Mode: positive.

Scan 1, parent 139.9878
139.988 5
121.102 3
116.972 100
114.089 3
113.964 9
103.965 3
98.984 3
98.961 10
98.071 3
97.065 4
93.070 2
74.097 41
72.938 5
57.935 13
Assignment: Reads as inorganic or metal-containing ion. Estimated probability 0.80. Observed at 8.7 min.

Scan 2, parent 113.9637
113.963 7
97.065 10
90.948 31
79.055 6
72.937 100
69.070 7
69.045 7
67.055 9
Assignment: Likely iron adduct ion: FeC2H4NO+. Estimated probability 0.97. Observed at 8.8 min.

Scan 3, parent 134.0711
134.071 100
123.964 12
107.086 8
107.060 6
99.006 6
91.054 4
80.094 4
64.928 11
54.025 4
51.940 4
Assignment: Composition C7H8N3+; not identified further. This scan alone may not settle the call. Observed at 8.8 min.

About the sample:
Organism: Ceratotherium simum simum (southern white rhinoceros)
Acquired on: Q Exactive
Run details: extract: methanol-water (1:1); latitude and longitude as deposited: 32.88 N, 117.23 W; setting: zoo; sex: female; material: feces; method: C18 reverse phase, positive ESI, Q Exactive; health: healthy
Data set: SD Zoo - Rhino fecal samples 2019
